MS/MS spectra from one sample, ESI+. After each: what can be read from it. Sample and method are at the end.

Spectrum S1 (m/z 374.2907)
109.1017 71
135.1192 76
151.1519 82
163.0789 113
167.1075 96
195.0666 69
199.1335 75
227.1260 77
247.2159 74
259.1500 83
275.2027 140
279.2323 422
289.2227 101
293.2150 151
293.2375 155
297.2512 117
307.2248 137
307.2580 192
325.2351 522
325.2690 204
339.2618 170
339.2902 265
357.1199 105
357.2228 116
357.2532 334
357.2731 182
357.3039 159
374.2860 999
By mass alone: 167.1075 C10H15O2+, 109.1017 C8H13+. No formula scored well. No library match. Observed at 1.2 min.

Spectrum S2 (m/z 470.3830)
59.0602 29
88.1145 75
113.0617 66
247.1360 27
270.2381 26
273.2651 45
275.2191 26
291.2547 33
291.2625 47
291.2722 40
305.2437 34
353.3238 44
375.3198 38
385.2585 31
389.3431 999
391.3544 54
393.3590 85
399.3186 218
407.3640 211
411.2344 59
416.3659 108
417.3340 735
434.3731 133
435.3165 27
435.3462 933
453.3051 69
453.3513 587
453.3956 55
Precursor loses H2O + NH3 to 435.3462. Candidate ion formulas, none certain: C27H52NO5+ (44% of fragment height). Assuming C27H52NO5+: fragments: 435.3462 C27H47O4+, 417.3340 C27H45O3+, 391.3544 C26H47O2+, 389.3431 C26H45O2+. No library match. Observed at 1.2 min.

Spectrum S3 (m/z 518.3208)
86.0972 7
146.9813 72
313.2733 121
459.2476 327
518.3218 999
Tentatively the lipid LPC 16:0 (C24H50NO7P, [M+Na]+). (p = 0.64). Observed at 1.4 min.
Fragment ions: 146.9813 C2H5NaO4P+; 313.2733 C19H37O3+; 459.2476 C21H41NaO7P+ (loss of C3H9N); 518.3218 C24H50NNaO7P+ (precursor)

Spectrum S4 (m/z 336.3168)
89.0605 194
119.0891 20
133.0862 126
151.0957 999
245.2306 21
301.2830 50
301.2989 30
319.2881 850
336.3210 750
By mass alone: 133.0862 C6H13O3+, 89.0605 C4H9O2+. Often a marker: 89.0605 (polyethylene glycol unit); isomers are possible. No formula scored well. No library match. Observed at 1.9 min.

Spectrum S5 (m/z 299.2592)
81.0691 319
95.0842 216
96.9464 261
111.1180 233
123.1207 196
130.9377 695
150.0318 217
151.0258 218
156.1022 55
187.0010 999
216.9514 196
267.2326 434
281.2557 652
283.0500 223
Precursor loses CH4O to 267.2326. By mass alone: 81.0691 C6H9+. No formula scored well. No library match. Observed at 2.0 min.

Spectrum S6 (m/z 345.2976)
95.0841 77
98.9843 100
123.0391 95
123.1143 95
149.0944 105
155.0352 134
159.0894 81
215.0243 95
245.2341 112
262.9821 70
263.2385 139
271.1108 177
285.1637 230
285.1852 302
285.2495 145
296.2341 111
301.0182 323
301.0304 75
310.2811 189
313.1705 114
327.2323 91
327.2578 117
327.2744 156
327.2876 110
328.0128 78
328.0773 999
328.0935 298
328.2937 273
Precursor loses H2O to 327.2876. No formula scored well. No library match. Observed at 2.2 min.

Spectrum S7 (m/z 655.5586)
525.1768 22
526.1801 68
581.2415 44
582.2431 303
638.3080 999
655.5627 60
Ion formula probably C38H75N2O6+. This ion alone may not settle the call. Much of the strong signal is not assigned to this ion. Observed at 2.8 min.

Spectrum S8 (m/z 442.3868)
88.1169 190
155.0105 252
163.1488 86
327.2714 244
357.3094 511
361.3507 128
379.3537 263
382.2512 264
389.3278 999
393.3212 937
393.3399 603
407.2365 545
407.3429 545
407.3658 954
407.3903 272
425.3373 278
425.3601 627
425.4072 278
Precursor loses NH3 to 425.3601. By mass alone: 163.1488 C12H19+. No formula scored well. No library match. Observed at 2.9 min.

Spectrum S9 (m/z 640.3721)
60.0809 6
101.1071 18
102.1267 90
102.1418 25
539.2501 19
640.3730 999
By mass alone: 102.1267 C6H16N+, 101.1071 C5H13N2+, 60.0809 C3H10N+. No formula scored well. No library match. Observed at 2.9 min.

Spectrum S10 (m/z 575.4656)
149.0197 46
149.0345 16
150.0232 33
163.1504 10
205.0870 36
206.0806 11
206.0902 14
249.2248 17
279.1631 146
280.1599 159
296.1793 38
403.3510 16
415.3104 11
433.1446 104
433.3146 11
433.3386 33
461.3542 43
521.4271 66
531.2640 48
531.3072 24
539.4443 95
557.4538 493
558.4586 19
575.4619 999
Precursor loses H2O to 557.4538, 2 H2O to 539.4443. No formula scored well. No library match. Observed at 3.0 min.

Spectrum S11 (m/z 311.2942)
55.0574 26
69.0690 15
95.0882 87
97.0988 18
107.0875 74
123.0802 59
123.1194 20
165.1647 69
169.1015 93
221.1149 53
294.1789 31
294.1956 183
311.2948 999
Composition C20H39O2+; not identified further. Possibly formed in the source. Observed at 3.1 min.

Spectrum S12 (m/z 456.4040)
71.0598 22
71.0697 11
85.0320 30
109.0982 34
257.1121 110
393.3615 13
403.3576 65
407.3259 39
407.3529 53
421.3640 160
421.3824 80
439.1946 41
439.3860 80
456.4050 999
Ion formula probably C27H54NO4+. Observed at 3.1 min.

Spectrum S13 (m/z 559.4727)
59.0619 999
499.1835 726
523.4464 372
Ion formula probably C36H63O4+. This ion alone may not settle the call. Observed at 3.2 min.

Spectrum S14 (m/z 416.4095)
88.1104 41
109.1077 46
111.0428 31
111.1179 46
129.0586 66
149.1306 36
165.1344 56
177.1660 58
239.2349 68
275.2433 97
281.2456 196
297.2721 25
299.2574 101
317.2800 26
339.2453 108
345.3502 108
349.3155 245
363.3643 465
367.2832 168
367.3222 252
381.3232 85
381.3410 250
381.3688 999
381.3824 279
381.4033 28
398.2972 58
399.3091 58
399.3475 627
Ion formula probably C25H54NO3+. Observed at 3.3 min.

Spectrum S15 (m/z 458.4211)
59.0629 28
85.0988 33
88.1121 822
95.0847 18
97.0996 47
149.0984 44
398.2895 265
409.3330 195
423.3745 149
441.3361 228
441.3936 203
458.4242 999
Precursor loses NH3 to 441.3936. By mass alone: 88.1121 C5H14N+. No formula scored well. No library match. Observed at 3.4 min.

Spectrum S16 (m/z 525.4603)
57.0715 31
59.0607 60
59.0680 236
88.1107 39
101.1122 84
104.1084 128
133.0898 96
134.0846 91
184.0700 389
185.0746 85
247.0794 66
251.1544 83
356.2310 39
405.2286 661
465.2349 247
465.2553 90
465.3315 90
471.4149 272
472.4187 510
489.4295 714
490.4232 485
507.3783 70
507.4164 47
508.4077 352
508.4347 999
Precursor loses NH3 to 508.4347, H2O + NH3 to 490.4232. By mass alone: 59.0607 C2H7N2+. No formula scored well. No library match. Observed at 3.5 min.

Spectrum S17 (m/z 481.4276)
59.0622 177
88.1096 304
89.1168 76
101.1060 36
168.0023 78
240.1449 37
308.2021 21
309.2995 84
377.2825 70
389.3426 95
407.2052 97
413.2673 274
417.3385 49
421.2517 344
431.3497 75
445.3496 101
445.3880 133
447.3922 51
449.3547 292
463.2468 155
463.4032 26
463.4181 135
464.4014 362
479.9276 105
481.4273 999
Precursor loses NH3 to 464.4014, H2O to 463.4181. No formula scored well. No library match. Observed at 3.6 min.

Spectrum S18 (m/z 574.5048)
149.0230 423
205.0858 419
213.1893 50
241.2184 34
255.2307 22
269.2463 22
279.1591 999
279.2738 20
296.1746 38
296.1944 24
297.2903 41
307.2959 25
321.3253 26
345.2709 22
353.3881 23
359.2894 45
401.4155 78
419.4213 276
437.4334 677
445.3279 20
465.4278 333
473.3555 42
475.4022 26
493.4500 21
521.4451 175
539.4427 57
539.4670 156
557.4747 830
Precursor loses H2O + NH3 to 539.4670. Candidate ion formulas, none certain: C33H68NO6+ (68% of fragment height). Top candidate: [M+NH4]+ of C33H64O6. Assuming C33H68NO6+: fragment formulas: 557.4747 C33H65O6+, 539.4670 C33H63O5+, 465.4278 C30H57O3+, 437.4334 C29H57O2+. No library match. Observed at 4.3 min.

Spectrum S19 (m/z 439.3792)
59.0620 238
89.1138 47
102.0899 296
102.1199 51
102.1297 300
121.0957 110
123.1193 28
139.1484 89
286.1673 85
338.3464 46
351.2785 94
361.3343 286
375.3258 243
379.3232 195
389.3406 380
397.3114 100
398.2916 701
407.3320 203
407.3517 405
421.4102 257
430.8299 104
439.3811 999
Precursor loses CH4O to 407.3517, C6H6 to 361.3343. By mass alone: 139.1484 C10H19+. No formula scored well. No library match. Observed at 4.5 min.

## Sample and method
Run type: pooled QC
Method: positive mode QTOF lipidomics
Title: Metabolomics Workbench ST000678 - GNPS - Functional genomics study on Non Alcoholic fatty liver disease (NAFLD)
